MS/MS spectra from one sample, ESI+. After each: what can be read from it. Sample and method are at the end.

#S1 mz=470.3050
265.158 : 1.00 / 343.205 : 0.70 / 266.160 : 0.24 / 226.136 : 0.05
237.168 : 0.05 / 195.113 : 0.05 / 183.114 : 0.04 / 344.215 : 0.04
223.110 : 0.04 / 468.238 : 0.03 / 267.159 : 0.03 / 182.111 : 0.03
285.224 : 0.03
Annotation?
Tentative composition C32H40NO2+. Retention time: 8.5 min.
Fragment ions: m/z 265.158 C19H21O+; m/z 343.205 C25H27O+ (loss of C7H13NO)

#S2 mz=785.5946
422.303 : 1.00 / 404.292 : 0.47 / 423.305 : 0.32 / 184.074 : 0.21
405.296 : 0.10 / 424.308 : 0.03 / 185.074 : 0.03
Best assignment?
Ion C52H78N2NaO2+, likely [2M+Na]+ of C26H39NO; structure open. This ion alone may not settle the call. Retention time: 8.3 min.
Fragment ions: m/z 184.074 C10H11NNaO+; m/z 404.292 C26H39NNaO+; m/z 422.303 C26H41NNaO2+

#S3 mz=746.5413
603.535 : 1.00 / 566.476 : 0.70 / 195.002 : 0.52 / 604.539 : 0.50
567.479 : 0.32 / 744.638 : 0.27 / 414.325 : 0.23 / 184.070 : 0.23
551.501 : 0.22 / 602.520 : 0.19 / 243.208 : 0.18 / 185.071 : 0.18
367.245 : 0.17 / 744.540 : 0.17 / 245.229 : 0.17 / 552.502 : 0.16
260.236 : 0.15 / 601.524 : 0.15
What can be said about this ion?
Neutral losses: C6H12O6 to 566.476. Formula: undetermined. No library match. Retention time: 8.6 min.

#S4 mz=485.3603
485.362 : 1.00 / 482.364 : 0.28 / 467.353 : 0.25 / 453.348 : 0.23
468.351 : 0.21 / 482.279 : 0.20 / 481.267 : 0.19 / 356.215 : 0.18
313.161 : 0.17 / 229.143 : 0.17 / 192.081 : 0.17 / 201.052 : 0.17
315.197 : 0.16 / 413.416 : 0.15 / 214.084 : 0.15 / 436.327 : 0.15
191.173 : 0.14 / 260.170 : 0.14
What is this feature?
Composition C29H50NaO4+; not identified further. This ion alone may not settle the call. Some main peaks are unassigned, so the spectrum may be mixed. Retention time: 9.0 min.

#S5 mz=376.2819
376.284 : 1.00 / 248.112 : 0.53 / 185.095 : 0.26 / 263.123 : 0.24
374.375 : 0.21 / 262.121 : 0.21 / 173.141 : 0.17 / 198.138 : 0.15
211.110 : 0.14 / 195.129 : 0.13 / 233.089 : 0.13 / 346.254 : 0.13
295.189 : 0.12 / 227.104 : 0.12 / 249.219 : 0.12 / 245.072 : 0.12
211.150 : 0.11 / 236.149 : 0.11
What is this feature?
Composition C21H39NNaO3+; not identified further. This ion alone may not settle the call. Some main peaks are unassigned, so the spectrum may be mixed. Retention time: 7.7 min.

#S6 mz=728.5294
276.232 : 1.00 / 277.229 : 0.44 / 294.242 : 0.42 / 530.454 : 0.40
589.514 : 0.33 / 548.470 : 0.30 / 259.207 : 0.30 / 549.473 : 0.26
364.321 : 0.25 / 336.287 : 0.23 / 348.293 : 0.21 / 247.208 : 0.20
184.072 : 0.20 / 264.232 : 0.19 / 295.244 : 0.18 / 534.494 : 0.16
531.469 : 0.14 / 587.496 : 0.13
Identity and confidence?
Composition C40H74NO10+; not identified further. A better scan would help confirm this. Retention time: 8.6 min.

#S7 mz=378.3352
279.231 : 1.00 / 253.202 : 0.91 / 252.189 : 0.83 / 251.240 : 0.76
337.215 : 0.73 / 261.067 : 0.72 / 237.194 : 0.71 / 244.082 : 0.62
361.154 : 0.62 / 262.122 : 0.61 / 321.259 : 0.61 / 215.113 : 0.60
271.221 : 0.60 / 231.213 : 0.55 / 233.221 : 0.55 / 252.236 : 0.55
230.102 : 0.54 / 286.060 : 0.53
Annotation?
Tentative composition C24H44NO2+. A better scan would help confirm this. Retention time: 7.8 min.

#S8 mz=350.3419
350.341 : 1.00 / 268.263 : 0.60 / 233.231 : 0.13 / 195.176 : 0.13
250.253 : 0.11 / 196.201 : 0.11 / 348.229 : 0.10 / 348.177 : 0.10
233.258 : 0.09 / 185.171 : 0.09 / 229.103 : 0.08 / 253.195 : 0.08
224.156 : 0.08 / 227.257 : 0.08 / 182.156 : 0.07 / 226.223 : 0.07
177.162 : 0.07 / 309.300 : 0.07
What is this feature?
Tentative composition C23H44NO+. A better scan would help confirm this. Retention time: 9.0 min.

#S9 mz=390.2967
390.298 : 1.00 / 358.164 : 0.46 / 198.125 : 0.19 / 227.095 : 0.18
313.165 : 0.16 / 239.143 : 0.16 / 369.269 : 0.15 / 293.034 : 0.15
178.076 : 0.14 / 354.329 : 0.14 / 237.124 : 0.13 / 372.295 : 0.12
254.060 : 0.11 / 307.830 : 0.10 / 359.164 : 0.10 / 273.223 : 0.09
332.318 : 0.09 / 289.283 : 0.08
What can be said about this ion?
Composition C22H41NNaO3+; not identified further. This ion alone may not settle the call. Some main peaks are unassigned, so the spectrum may be mixed. Retention time: 8.4 min.

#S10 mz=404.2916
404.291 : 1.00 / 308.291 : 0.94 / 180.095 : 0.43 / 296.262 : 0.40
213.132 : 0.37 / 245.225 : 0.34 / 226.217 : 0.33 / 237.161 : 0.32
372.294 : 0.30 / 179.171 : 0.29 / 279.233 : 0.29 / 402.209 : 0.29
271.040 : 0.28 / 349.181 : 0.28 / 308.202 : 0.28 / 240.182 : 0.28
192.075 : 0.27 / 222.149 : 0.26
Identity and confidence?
Tentative composition C26H39NNaO+. This ion alone may not settle the call. Some main peaks are unassigned, so the spectrum may be mixed. Retention time: 8.3 min.

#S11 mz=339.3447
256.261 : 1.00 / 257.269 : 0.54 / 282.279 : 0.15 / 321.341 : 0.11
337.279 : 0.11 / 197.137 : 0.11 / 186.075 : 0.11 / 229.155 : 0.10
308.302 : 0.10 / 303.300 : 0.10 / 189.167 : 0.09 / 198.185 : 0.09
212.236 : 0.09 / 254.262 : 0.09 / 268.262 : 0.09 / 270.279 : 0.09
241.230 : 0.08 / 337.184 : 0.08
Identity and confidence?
Composition C22H44NO+; not identified further. What was isolated is the M+1 isotope of that ion. Retention time: 9.4 min.

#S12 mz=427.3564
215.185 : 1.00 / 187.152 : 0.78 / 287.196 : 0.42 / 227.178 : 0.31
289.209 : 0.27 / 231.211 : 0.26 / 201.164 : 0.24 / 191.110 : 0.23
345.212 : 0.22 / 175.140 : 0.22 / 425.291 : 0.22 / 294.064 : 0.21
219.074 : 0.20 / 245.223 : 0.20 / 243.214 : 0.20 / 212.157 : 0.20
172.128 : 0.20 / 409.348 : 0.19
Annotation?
Tentative composition C29H47O2+. Some main peaks are unassigned, so the spectrum may be mixed. Retention time: 8.2 min.

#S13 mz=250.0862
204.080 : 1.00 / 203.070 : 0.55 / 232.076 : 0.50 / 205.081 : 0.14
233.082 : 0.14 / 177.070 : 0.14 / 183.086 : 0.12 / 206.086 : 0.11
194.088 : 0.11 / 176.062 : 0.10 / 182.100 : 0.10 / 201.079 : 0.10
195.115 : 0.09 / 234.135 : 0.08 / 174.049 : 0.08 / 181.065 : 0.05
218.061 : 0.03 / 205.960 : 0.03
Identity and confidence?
Composition C16H12NO2+; not identified further. A better scan would help confirm this. Retention time: 8.1 min.
Candidates for C16H11NO2 [M+H]+, with the chance of each: 2-Cyano-3,3-diphenylacrylic acid, N#CC(C(=O)O)=C(c1ccccc1)c1ccccc1: 0.15; none of these: 0.85
Fragment ions: m/z 176.062 C14H8+•; m/z 177.070 C14H9+ (loss of C2H3NO2); m/z 181.065 C13H9O+ (loss of C3H3NO); m/z 204.080 C15H10N+ (loss of CH2O2); m/z 232.076 C16H10NO+ (loss of H2O)

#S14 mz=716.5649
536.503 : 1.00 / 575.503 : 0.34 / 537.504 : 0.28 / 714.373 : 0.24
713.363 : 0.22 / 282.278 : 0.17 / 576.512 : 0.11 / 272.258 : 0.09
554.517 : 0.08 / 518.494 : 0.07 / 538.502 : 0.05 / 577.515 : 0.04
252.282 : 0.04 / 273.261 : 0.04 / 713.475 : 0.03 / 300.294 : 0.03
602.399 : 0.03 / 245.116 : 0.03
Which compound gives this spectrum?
Tentative composition C40H78NO9+. A better scan would help confirm this. Retention time: 9.6 min.
Fragment ions: m/z 272.258 C16H34NO2+; m/z 282.278 C18H36NO+; m/z 518.494 C34H64NO2+ (loss of C6H14O7); m/z 536.503 C34H66NO3+ (loss of C6H12O6); m/z 575.503 C37H67O4+ (loss of C3H11NO5); m/z 576.512 C37H68O4+•

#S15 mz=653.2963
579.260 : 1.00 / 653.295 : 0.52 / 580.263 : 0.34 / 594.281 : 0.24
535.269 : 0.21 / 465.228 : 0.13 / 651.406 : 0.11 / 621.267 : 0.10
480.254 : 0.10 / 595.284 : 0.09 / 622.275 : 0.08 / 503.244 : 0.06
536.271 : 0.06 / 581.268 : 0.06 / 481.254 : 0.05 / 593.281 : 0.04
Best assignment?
Ion C37H41N4O7+, likely [M+H]+ of C37H40N4O7; structure open. Retention time: 9.2 min.
Candidates for C37H40N4O7 [M+H]+, with the chance of each: C=Cc1c2[nH]c(c1C)C=C1N=C(C(=C(O)C(=O)OC)C3=NC(=CC4=NC(=C2)C(C)=C4CC)C(C)=C3C(=O)OC)C(CCC(=O)OC)C1C: 0.13; none of these: 0.87
Fragment ions: m/z 480.254 C32H34NO3+ (loss of C5H7N3O4); m/z 579.260 C34H35N4O5+ (loss of C3H6O2); m/z 594.281 C35H38N4O5+•; m/z 653.295 C37H41N4O7+ precursor

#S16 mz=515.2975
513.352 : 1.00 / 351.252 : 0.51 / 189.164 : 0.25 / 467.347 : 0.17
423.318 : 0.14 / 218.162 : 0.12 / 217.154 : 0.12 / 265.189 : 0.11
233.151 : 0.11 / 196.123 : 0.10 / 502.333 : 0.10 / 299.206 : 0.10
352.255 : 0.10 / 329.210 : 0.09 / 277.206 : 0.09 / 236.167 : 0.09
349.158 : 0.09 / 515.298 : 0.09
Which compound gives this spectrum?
Tentative composition C28H44NaO7+. A better scan would help confirm this. Retention time: 7.6 min.

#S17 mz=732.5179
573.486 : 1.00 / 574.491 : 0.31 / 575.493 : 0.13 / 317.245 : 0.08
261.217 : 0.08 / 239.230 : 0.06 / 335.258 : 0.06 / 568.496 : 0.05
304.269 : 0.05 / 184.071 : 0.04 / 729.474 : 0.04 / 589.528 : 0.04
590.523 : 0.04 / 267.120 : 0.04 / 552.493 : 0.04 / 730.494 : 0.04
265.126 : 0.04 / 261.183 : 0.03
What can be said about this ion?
Tentative composition C39H75NO9P+. A better scan would help confirm this. Retention time: 9.0 min.
Fragment ions: m/z 335.258 C21H35O3+; m/z 568.496 C34H66NO5+ (loss of C5H9O4P); m/z 573.486 C37H65O4+ (loss of C2H10NO5P)

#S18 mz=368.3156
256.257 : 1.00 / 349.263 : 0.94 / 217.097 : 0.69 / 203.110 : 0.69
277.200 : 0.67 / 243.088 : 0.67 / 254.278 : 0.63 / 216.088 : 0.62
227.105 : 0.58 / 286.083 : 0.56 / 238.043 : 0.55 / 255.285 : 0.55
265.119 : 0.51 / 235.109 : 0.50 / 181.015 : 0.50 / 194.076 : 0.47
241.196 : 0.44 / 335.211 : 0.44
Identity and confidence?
Tentative composition C22H42NO3+. Retention time: 7.9 min.

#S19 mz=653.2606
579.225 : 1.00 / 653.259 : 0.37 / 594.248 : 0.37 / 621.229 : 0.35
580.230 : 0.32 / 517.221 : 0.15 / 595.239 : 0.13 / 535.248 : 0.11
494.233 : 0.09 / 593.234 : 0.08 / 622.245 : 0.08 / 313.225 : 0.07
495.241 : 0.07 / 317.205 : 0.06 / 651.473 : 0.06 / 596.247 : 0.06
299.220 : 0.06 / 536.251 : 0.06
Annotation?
Tentative composition C36H37N4O8+. This ion alone may not settle the call. Retention time: 7.8 min.
Fragment ions: m/z 494.233 C32H32NO4+ (loss of C4H5N3O4); m/z 579.225 C33H31N4O6+ (loss of C3H6O2); m/z 653.259 C36H37N4O8+ precursor

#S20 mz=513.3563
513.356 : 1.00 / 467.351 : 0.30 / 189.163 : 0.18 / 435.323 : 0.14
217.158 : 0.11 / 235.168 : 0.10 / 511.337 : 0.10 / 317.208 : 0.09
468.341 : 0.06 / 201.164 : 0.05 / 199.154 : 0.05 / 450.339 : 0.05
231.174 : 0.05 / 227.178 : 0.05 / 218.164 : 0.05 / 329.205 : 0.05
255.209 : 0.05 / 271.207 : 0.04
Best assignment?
Composition C32H49O5+; not identified further. Retention time: 7.6 min.

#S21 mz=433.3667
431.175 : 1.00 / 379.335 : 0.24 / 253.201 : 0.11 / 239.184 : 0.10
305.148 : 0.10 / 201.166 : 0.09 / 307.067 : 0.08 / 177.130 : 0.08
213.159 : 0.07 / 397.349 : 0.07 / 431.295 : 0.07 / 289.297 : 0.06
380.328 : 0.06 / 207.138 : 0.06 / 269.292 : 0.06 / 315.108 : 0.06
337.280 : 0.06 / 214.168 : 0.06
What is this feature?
Tentative composition C28H49O3+. Some main peaks are unassigned, so the spectrum may be mixed. Retention time: 9.4 min.

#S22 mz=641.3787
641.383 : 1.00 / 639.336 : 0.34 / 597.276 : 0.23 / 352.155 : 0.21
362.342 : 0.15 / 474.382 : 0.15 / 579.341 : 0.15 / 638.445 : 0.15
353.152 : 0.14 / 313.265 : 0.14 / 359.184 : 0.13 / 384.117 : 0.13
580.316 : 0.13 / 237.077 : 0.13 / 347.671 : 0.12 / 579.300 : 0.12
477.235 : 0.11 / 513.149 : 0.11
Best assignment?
Tentative composition C39H54NaO6+. This ion alone may not settle the call. Retention time: 7.6 min.

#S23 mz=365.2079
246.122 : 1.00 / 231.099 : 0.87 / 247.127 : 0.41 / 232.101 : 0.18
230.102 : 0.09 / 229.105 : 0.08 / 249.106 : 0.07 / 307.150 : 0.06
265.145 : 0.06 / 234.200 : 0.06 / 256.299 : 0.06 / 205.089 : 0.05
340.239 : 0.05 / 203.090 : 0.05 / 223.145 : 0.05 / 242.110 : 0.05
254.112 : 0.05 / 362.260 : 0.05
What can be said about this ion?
Tentative composition C22H30NaO3+. This ion alone may not settle the call. Retention time: 8.0 min.
Fragment ions: m/z 231.099 C12H16NaO3+ (loss of C10H14); m/z 246.122 C13H19NaO3+•

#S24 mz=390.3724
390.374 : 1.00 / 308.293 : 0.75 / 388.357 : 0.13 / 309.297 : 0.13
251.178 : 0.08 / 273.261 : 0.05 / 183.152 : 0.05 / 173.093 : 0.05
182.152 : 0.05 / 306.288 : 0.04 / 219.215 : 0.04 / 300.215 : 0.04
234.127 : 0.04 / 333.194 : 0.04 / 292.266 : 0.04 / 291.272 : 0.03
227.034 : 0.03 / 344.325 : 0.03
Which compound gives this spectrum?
Tentative composition C26H48NO+. Retention time: 9.6 min.
Fragment ions: m/z 308.293 C20H38NO+ (loss of C6H10); m/z 390.374 C26H48NO+ precursor

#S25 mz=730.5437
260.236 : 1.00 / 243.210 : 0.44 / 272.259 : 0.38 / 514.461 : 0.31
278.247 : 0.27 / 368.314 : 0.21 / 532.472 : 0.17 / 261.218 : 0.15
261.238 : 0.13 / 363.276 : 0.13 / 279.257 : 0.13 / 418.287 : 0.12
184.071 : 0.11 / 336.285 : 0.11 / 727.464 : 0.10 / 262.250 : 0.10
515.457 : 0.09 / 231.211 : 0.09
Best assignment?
A weak lead: HexCer 34:2;O4, C40H75NO10, [M+H]+. A better scan would help confirm this. Retention time: 8.4 min.
Fragment ions: m/z 231.211 C17H27+; m/z 243.210 C18H27+; m/z 260.236 C18H30N+; m/z 272.259 C16H34NO2+; m/z 278.247 C18H32NO+; m/z 363.276 C22H37NO3+•; m/z 368.314 C22H42NO3+; m/z 532.472 C34H62NO3+ (loss of C6H14O7)

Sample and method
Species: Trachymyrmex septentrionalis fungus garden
MS platform: maXis
Sample: method: C18 reversed phase, ESI, maXis Q-TOF; extract: dichloromethane/methanol; material: fungus garden
Data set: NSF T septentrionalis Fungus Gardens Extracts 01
